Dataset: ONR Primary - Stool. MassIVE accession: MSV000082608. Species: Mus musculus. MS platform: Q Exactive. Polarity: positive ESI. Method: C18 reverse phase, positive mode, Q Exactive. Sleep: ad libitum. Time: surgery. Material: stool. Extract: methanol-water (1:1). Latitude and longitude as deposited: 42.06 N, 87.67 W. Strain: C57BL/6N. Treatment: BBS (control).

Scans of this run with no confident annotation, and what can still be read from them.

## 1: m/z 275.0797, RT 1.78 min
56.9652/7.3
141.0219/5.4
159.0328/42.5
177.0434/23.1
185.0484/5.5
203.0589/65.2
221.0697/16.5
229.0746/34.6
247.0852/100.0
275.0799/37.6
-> Likely metal adduct ion.

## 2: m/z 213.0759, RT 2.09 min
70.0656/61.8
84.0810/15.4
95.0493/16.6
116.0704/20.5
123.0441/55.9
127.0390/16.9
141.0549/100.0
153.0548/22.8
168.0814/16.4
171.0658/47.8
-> Precursor loses C2H2O to 171.0658, C2H4O2 to 153.0548. Low-mass fragments fit 153.0548 C8H9O3+, 141.0549 C7H9O3+, 127.0390 C6H7O3+, 123.0441 C7H7O2+, 95.0493 C6H7O+, 70.0656 C4H8N+. Commonly read as 70.0656 (proline immonium), though other structures fit. No confident formula. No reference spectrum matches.

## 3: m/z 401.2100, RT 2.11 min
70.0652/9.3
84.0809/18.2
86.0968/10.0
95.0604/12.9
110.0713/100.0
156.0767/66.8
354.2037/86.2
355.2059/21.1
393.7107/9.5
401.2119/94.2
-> Low-mass fragments fit 156.0767 C6H10N3O2+, 110.0713 C5H8N3+, 95.0604 C5H7N2+, 86.0968 C5H12N+, 84.0809 C5H10N+, 70.0652 C4H8N+. Commonly read as 110.0713 (histidine immonium), 84.0809 (lysine or pipecolate immonium), though other structures fit. No confident formula. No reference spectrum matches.

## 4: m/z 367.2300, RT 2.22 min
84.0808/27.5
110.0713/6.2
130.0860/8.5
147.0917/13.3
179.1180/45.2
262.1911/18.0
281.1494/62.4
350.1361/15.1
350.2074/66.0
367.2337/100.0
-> Low-mass fragments fit 147.0917 C9H11N2+, 130.0860 C6H12NO2+, 110.0713 C5H8N3+, 84.0808 C5H10N+. Commonly read as 84.0808 (lysine or pipecolate immonium), though other structures fit. No confident formula. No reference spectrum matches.

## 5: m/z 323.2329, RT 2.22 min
60.0560/9.4
70.0655/8.8 C4H8N+
84.0807/11.1 C5H10N+
86.0600/20.7 C4H8NO+
135.1168/45.0 C10H15+
164.1069/11.4 C10H14NO+
182.1171/15.6 C10H16NO2+
220.1695/100.0 C14H22NO+
224.0898/11.0
323.2326/9.2 C18H31N2O3+ precursor
-> Ion formula probably C18H31N2O3+. This ion alone may not settle the call.

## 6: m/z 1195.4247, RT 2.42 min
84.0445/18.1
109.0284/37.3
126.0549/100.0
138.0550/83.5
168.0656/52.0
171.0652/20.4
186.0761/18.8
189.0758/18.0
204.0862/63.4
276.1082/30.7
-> Low-mass fragments fit 168.0656 C8H10NO3+, 138.0550 C7H8NO2+, 126.0549 C6H8NO2+, 109.0284 C6H5O2+, 84.0445 C4H6NO+. Commonly read as 84.0445 (glutamate or glutamine fragment), though other structures fit. No confident formula. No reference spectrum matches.

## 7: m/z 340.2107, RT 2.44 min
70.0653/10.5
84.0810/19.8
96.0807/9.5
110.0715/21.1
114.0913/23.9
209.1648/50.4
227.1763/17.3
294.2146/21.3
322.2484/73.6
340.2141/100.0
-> Low-mass fragments fit 114.0913 C6H12NO+, 110.0715 C5H8N3+, 96.0807 C6H10N+, 84.0810 C5H10N+, 70.0653 C4H8N+. Commonly read as 110.0715 (histidine immonium), 84.0810 (lysine or pipecolate immonium), though other structures fit. No confident formula. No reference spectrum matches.

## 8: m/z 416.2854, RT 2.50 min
70.0654/14.9
72.0811/12.6
84.0809/35.7
86.0964/25.8
89.0597/100.0 C4H9O2+
110.0713/70.1
133.0858/99.5 C6H13O3+
177.1125/44.7 C8H17O4+
285.1341/27.3
371.2271/39.5 C16H35O9+
-> Ion formula probably C18H42NO9+. This scan alone may not settle the call.

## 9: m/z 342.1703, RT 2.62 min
58.0656/63.7 C3H8N+
84.0810/5.3 C5H10N+
86.0966/6.6 C5H12N+
116.0708/7.3 C5H10NO2+
237.0909/8.8 C16H13O2+
265.0855/47.2 C17H13O3+
282.0874/9.9
297.1117/63.1 C18H17O4+
299.1270/7.8 C18H19O4+
342.1698/100.0 C20H24NO4+ precursor
-> Ion formula C20H24NO4+; adduct and structure open.
Candidates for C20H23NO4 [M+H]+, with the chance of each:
- Magnoflorine, COc1cc2c3c(c1[O-])-c1c(ccc(OC)c1O)CC3[N+](C)(C)CC2 (0.30)
- none of these (0.70)

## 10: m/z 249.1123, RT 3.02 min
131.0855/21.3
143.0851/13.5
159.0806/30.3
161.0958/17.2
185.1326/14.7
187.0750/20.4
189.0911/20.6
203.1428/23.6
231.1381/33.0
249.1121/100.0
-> Precursor loses C2H4O2 to 189.0911. Low-mass fragments fit 143.0851 C11H11+, 131.0855 C10H11+. No confident formula. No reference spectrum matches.

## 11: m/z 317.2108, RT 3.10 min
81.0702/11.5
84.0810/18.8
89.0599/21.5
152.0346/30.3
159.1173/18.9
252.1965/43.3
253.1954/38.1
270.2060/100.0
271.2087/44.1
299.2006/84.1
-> Precursor loses H2O to 299.2006, CH2O2 + H2O to 253.1954. Low-mass fragments fit 159.1173 C12H15+, 89.0599 C4H9O2+, 84.0810 C5H10N+, 81.0702 C6H9+. Commonly read as 89.0599 (polyethylene glycol unit), 84.0810 (lysine or pipecolate immonium), though other structures fit. No confident formula. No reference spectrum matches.

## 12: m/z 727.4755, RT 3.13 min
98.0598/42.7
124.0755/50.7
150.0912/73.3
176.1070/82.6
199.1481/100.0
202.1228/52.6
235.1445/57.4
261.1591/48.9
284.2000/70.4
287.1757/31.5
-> Low-mass fragments fit 150.0912 C9H12NO+, 124.0755 C7H10NO+, 98.0598 C5H8NO+. Tentative formulas, best first: C38H67N2O11+ (91% of fragment height). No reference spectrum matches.

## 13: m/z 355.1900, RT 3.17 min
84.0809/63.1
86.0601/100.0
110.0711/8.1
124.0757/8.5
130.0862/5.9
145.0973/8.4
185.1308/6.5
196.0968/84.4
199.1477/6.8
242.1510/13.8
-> Low-mass fragments fit 145.0973 C6H13N2O2+, 130.0862 C6H12NO2+, 124.0757 C7H10NO+, 110.0711 C5H8N3+, 86.0601 C4H8NO+, 84.0809 C5H10N+. Commonly read as 84.0809 (lysine or pipecolate immonium), though other structures fit. No confident formula. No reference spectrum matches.

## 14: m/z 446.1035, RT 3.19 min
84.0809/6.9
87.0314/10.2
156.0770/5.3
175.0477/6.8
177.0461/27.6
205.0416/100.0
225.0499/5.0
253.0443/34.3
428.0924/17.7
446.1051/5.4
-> Precursor loses H2O to 428.0924. Low-mass fragments fit 156.0770 C6H10N3O2+, 84.0809 C5H10N+. No confident formula. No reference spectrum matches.

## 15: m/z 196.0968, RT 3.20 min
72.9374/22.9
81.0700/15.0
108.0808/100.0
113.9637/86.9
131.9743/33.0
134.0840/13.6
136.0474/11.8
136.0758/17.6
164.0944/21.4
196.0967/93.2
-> C10H14NO3+; most likely C10H13NO3 as [M+H]+. No structure assigned.

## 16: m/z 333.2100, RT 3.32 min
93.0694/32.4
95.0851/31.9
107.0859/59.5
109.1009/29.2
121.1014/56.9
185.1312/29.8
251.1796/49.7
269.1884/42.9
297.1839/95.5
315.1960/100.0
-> Low-mass fragments fit 121.1014 C9H13+, 109.1009 C8H13+, 107.0859 C8H11+, 95.0851 C7H11+, 93.0694 C7H9+. No confident formula. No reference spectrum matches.

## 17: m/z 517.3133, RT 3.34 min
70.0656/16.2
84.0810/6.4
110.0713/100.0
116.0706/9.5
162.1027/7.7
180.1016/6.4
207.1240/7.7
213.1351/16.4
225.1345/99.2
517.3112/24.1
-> Low-mass fragments fit 162.1027 C9H12N3+, 116.0706 C5H10NO2+, 110.0713 C5H8N3+, 84.0810 C5H10N+, 70.0656 C4H8N+. Commonly read as 110.0713 (histidine immonium), 70.0656 (proline immonium), though other structures fit. Tentative formulas, best first: C26H41N6O5+ (92% of fragment height). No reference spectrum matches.

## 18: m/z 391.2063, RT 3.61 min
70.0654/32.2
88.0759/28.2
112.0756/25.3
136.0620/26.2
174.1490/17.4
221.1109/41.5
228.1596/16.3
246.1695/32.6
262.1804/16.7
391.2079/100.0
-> Low-mass fragments fit 174.1490 C9H20NO2+, 136.0620 C5H6N5+, 112.0756 C6H10NO+, 88.0759 C4H10NO+, 70.0654 C4H8N+. Commonly read as 136.0620 (protonated adenine), 70.0654 (proline immonium), though other structures fit. No confident formula. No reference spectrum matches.

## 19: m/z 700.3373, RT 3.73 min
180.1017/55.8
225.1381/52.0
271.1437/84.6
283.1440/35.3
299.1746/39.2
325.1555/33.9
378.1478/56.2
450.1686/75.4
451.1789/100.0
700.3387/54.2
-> Tentative formulas, best first: C43H46N3O6+ (88% of fragment height). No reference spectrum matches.

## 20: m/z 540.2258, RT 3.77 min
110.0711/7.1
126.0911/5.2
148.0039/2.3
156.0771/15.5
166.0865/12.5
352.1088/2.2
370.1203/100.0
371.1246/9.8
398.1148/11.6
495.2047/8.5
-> Low-mass fragments fit 166.0865 C9H12NO2+, 156.0771 C6H10N3O2+, 126.0911 C7H12NO+, 110.0711 C5H8N3+. No confident formula. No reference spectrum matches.

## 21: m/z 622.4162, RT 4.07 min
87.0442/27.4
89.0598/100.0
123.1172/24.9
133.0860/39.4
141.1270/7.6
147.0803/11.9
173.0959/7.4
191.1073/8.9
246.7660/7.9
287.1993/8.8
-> Low-mass fragments fit 133.0860 C6H13O3+, 123.1172 C9H15+, 89.0598 C4H9O2+, 87.0442 C4H7O2+. Commonly read as 133.0860 (polyethylene glycol unit), 89.0598 (polyethylene glycol unit), though other structures fit. No confident formula. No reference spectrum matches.

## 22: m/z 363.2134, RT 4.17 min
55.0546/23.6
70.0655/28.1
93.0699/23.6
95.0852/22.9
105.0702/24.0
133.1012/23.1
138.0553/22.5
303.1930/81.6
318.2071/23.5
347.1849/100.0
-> Precursor loses C2H4O2 to 303.1930. Low-mass fragments fit 138.0553 C7H8NO2+, 133.1012 C10H13+, 105.0702 C8H9+, 95.0852 C7H11+, 93.0699 C7H9+, 70.0655 C4H8N+, 55.0546 C4H7+. Commonly read as 70.0655 (proline immonium), though other structures fit. No confident formula. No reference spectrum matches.

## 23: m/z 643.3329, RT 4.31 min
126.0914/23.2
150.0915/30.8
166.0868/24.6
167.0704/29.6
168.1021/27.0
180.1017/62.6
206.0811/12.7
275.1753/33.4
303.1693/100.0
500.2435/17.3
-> Low-mass fragments fit 168.1021 C9H14NO2+, 166.0868 C9H12NO2+, 150.0915 C9H12NO+, 126.0914 C7H12NO+. No confident formula. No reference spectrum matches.

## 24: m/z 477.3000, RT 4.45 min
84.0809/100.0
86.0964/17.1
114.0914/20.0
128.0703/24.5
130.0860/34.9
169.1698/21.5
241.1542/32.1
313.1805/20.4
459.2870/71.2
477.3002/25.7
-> Low-mass fragments fit 169.1698 C10H21N2+, 130.0860 C6H12NO2+, 128.0703 C6H10NO2+, 114.0914 C6H12NO+, 86.0964 C5H12N+, 84.0809 C5H10N+. Commonly read as 86.0964 (leucine or isoleucine immonium), 84.0809 (lysine or pipecolate immonium), though other structures fit. No confident formula. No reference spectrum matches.

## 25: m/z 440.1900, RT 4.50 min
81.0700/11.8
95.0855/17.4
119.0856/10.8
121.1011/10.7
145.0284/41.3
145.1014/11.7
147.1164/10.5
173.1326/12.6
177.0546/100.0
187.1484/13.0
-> Low-mass fragments fit 173.1326 C13H17+, 147.1164 C11H15+, 145.1014 C11H13+, 121.1011 C9H13+, 119.0856 C9H11+, 95.0855 C7H11+, 81.0700 C6H9+. Tentative formulas, best first: C21H30NO9+ (100% of fragment height). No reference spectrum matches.

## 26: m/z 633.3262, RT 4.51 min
148.0738/7.9 C7H11NNaO+
246.8077/2.1
297.1579/13.8 C16H22N2NaO2+
315.1673/100.0
316.1723/7.7
341.1508/3.3
570.3757/2.1
633.3301/16.7 C33H46N4NaO7+ precursor
-> C33H46N4NaO7+; most likely C33H46N4O7 as [M+Na]+. No structure assigned. Likely class: Tetrapyrroles and derivatives. This ion alone may not settle the call.

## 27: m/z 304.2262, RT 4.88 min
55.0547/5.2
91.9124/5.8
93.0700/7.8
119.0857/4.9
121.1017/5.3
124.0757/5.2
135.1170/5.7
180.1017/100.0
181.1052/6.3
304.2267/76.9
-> Tentative formulas, best first: C19H30NO2+ (71% of fragment height). Top candidate: [M+H]+ of C19H29NO2. Under C19H30NO2+: fragments: 180.1017 C10H14NO2+, 135.1170 C10H15+, 124.0757 C7H10NO+, 121.1017 C9H13+, 119.0857 C9H11+, 93.0700 C7H9+, 55.0547 C4H7+. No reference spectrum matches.

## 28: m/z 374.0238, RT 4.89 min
95.0854/12.7
133.1014/11.3
137.0143/100.0 C4H6N2NaS+
147.1170/11.7
159.1168/14.3
259.9987/22.6 C10H7NNaO4S+
333.1499/11.7
355.2630/68.0
356.2668/24.7
374.0237/13.0 C14H13N3NaO4S2+ precursor
-> Likely Meloxicam, Cc1cnc(NC(=O)C2=C(O)c3ccccc3S(=O)(=O)N2C)s1 (C14H13N3O4S2, [M+Na]+). This ion alone may not settle the call.

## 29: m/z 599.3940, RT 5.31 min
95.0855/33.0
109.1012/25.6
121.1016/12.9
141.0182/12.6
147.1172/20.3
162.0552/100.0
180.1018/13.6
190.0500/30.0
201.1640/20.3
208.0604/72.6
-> Ion formula C36H55O7+; adduct and structure open. This scan alone may not settle the call. Much of the strong signal is not assigned to this ion.

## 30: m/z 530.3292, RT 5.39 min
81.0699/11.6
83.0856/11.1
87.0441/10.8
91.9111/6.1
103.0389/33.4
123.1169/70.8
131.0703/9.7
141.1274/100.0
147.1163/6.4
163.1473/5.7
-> Tentative formulas, best first: C31H48NO4S+ (83% of fragment height). Under C31H48NO4S+: peaks explained: 163.1473 C12H19+, 147.1163 C11H15+, 141.1274 C9H17O+, 131.0703 C6H11O3+, 123.1169 C9H15+, 103.0389 C4H7O3+, 87.0441 C4H7O2+, 83.0856 C6H11+, 81.0699 C6H9+. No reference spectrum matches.

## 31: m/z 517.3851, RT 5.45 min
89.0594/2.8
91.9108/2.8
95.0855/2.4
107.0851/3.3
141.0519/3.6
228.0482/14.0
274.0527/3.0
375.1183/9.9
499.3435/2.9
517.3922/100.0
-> Low-mass fragments fit 107.0851 C8H11+, 95.0855 C7H11+, 89.0594 C4H9O2+. Commonly read as 89.0594 (polyethylene glycol unit), though other structures fit. No confident formula. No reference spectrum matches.

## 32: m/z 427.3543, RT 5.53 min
62.0604/16.9
81.0700/22.8 C6H9+
95.0855/21.5 C7H11+
107.0854/18.1 C8H11+
109.1012/27.5 C8H13+
118.0863/77.6
149.0962/100.0 C10H13O+
189.1272/19.5 C13H17O+
285.2415/51.1
286.2468/31.5
-> Ion formula probably C29H47O2+.
Candidates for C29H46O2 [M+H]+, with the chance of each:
- Cholesta-3,5-dien-3-ol acetate, CC(=O)OC1=CC2=CCC3C(CCC4(C)C(C(C)CCCC(C)C)CCC34)C2(C)CC1 (0.10)
- CC(C)=CCCC(C)=CCCC(C)CCCC1(C)CCc2c(C)c(O)c(C)c(C)c2O1 (0.08)
- none of these (0.82)

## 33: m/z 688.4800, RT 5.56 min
51.0767/2.7
59.0496/69.0 C3H7O+
103.0753/7.6 C5H11O2+
115.1022/3.8
117.0908/13.9 C6H13O2+
131.0702/100.0 C6H11O3+
147.8539/3.5
164.0538/3.5
175.1337/5.4 C9H19O3+
636.7015/4.3
-> Ion formula probably C33H70NO13+. This scan alone may not settle the call.
Candidates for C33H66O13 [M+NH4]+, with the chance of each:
- CC(O)COC(C)COC(C)COC(C)COC(C)COC(C)COC(C)COC(C)COC(C)COC(C)COC(C)C(=O)O (in silico) (0.06)
- CC(O)COC(C)COC(C)COC(C)COC(C)COC(C)COC(C)COC(C)COC(C)COC(C)COCCC(=O)O (0.05)
- none of these (0.89)

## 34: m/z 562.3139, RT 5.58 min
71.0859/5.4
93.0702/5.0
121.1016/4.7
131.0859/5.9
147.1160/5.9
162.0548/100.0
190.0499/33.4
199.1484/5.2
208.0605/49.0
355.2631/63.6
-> Low-mass fragments fit 131.0859 C10H11+, 71.0859 C5H11+. No confident formula. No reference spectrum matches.
